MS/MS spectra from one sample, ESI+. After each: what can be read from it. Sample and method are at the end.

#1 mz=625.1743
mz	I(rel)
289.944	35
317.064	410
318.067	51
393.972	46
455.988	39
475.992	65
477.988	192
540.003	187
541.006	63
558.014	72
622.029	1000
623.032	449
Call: Composition C28H33O16+; not identified further. Much of the strong signal is not assigned to this ion. Retention time: 3.0 min.

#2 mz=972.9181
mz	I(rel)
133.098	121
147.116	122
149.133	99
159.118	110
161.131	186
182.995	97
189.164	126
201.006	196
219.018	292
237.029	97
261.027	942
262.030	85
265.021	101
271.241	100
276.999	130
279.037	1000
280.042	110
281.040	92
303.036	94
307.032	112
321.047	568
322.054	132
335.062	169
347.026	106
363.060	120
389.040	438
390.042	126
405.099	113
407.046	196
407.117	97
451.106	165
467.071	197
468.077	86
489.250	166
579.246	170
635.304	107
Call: By mass alone: 149.133 C11H17+. Formula: undetermined. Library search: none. Retention time: 4.4 min.

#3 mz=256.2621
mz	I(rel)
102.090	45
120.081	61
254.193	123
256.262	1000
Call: Ion C16H34NO+, likely [M+H]+ of C16H33NO; structure open. Retention time: 7.2 min.

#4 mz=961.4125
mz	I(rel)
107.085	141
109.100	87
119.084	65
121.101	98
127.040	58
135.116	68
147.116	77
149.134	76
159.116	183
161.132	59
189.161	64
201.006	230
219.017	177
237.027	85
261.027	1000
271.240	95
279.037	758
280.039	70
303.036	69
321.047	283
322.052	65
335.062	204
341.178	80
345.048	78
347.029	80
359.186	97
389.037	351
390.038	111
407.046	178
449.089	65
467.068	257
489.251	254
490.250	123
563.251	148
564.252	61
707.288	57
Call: By mass alone: 161.132 C12H17+, 149.134 C11H17+, 135.116 C10H15+, 121.101 C9H13+. Formula: undetermined. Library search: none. Retention time: 4.5 min.

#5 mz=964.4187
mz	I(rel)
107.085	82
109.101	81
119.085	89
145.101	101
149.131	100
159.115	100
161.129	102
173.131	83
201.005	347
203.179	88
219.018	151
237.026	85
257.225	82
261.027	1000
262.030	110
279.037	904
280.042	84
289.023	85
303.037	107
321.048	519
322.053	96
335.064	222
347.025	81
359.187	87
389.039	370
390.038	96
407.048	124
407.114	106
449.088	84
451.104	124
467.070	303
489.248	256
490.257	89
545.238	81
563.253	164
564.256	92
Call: By mass alone: 145.101 C11H13+, 109.101 C8H13+. Formula: undetermined. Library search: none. Retention time: 4.5 min.

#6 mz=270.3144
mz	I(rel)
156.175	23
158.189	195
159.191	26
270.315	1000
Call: Likely Dimethyldioctylammonium, CCCCCCCC[N+](C)(C)CCCCCCCC (C18H40N, [M]+). Retention time: 5.4 min.
Fragment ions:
270.315 C18H40N+ precursor
158.189 C10H24N+
156.175 C10H22N+
Ranked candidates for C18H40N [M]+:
Dimethyldioctylammonium, CCCCCCCC[N+](C)(C)CCCCCCCC: 0.83
other: 0.17

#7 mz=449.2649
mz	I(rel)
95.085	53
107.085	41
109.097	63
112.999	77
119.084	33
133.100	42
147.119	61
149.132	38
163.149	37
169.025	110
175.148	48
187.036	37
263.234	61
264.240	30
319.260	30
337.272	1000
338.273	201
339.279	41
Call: Tentatively CCCCCC=CCC=CCCCCCCCC(=O)OCC(O)COP(=O)(O)OC or a related isomer (C22H41O7P, [M+H]+). Retention time: 6.2 min.
Fragment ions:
337.272 C21H37O3+
175.148 C13H19+
169.025 C4H10O5P+
133.100 C10H13+
112.999 CH6O4P+
107.085 C8H11+
95.085 C7H11+
Ranked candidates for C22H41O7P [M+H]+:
CCCCCC=CCC=CCCCCCCCC(=O)OCC(O)COP(=O)(O)OC: 0.59
CCCCCC=CCC=CCCCCCCCC(=O)OC(CO)COP(=O)(O)OC (in silico): 0.04
other: 0.37

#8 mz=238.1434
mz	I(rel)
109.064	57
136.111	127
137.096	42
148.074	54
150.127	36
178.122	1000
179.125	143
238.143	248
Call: Ion C13H20NO3+, likely [M+H]+ of C13H19NO3; structure open. Retention time: 4.3 min.
Fragment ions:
238.143 C13H20NO3+ precursor
178.122 C11H16NO+
137.096 C9H13O+
136.111 C9H14N+
109.064 C7H9O+

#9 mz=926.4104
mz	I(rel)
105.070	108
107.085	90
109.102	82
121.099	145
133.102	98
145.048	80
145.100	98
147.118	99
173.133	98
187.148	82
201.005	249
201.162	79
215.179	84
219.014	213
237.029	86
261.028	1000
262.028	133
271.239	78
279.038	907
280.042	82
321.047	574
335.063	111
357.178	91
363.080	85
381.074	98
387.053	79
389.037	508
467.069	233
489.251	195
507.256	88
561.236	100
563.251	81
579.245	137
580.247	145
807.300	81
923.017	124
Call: By mass alone: 173.133 C13H17+, 147.118 C11H15+, 133.102 C10H13+, 109.102 C8H13+, 105.070 C8H9+. Formula: undetermined. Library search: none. Retention time: 4.3 min.

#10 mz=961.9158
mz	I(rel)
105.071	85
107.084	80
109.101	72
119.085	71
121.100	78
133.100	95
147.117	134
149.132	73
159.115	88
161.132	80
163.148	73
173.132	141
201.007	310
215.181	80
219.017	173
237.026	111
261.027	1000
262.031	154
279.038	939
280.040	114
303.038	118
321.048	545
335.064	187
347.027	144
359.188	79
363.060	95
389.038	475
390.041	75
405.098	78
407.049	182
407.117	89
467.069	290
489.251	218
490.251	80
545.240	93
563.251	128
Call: By mass alone: 163.148 C12H19+, 147.117 C11H15+, 119.085 C9H11+, 109.101 C8H13+, 105.071 C8H9+. Formula: undetermined. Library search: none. Retention time: 4.5 min.

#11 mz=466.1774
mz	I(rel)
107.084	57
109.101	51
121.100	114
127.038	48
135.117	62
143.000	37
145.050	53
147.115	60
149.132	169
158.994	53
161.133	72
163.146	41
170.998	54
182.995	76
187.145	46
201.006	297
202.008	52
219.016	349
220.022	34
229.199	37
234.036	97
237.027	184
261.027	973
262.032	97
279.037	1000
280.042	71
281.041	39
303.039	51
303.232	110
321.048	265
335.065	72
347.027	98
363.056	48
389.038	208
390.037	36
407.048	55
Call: By mass alone: 161.133 C12H17+, 149.132 C11H17+, 135.117 C10H15+. Formula: undetermined. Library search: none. Retention time: 4.0 min.

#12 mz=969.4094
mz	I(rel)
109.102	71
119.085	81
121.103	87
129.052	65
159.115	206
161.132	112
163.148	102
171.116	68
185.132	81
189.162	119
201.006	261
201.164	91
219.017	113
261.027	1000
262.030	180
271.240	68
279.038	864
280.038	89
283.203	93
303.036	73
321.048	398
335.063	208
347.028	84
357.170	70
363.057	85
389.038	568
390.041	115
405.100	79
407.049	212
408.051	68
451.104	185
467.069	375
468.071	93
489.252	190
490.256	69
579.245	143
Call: By mass alone: 163.148 C12H19+, 119.085 C9H11+, 109.102 C8H13+. Formula: undetermined. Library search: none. Retention time: 4.3 min.

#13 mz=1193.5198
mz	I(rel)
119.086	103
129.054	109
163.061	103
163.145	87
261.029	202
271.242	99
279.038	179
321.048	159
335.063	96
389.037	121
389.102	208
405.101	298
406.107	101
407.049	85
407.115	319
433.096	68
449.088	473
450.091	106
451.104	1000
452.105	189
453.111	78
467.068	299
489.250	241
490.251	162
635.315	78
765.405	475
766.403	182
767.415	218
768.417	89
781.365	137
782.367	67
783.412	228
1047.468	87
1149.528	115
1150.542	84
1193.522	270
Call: Ion C53H86NaO28+, likely [M+Na]+ of C53H86O28; structure open. This ion alone may not settle the call. Retention time: 3.9 min.
Fragment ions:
1193.522 C53H86NaO28+ precursor
1149.528 C52H86NaO26+
335.063 C12H15O11+
321.048 C11H13O11+
271.242 C20H31+
163.061 C6H11O5+
129.054 C6H9O3+
119.086 C9H11+

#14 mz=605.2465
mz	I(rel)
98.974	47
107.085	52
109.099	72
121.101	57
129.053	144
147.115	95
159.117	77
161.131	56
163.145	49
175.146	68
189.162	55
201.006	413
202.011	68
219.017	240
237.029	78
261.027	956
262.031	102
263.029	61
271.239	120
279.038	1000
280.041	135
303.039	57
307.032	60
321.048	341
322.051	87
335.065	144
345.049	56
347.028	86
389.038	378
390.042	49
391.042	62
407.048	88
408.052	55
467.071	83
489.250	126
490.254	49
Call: By mass alone: 159.117 C12H15+, 121.101 C9H13+. Formula: undetermined. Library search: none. Retention time: 3.9 min.

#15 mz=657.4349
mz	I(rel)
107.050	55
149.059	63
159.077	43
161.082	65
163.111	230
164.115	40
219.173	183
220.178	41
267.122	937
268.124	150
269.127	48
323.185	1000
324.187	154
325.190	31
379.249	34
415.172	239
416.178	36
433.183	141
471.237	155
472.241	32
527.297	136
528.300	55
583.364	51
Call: [M+H]+ of C39H60O8; best candidate, uncertain: CC(C)(C)c1cc(CCC(=O)OCC(CO)(CO)COC(=O)CCc2cc(C(C)(C)C)c(O)c(C(C)(C)C)c2)cc(C(C)(C)C)c1O. Retention time: 7.3 min.
Fragment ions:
583.364 C35H51O7+
527.297 C31H43O7+
471.237 C27H35O7+
433.183 C23H29O8+
415.172 C23H27O7+
323.185 C18H27O5+
267.122 C14H19O5+
219.173 C15H23O+
163.111 C11H15O+
161.082 C7H13O4+
149.059 C9H9O2+
107.050 C7H7O+
Ranked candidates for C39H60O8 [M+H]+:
CC(C)(C)c1cc(CCC(=O)OCC(CO)(CO)COC(=O)CCc2cc(C(C)(C)C)c(O)c(C(C)(C)C)c2)cc(C(C)(C)C)c1O: 0.65
CC(C)(C)c1cc(CCC(=O)OCC(C)(COC(=O)CCc2cc(C(C)(C)C)c(O)c(C(C)(C)C)c2)C(O)O)cc(C(C)(C)C)c1O: 0.07
other: 0.28

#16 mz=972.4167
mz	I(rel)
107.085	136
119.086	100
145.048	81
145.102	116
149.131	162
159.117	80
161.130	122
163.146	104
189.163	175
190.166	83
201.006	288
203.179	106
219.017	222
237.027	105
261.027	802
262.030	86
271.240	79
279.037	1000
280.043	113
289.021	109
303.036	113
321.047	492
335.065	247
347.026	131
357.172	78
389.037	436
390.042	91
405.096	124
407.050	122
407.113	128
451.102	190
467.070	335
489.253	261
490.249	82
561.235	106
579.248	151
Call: By mass alone: 159.117 C12H15+, 145.102 C11H13+, 119.086 C9H11+. Formula: undetermined. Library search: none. Retention time: 4.3 min.

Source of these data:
Organism or sample type: Capsicum annuum
Acquired on: maXis
Study design: Untargeted LC-MS/MS metabolomics of dissected aerial tissues (leaf, stem, flower, fruit, petiole) of tomato, pepper and Bluewitch nightshade plants, to map metabolite distribution across plant parts for 3D imaging. Tissue types are compared within each species.
Material: fruit
Method: maXis QTOF, C18, positive mode
Data set: 3D Nightshade MaXis
Repository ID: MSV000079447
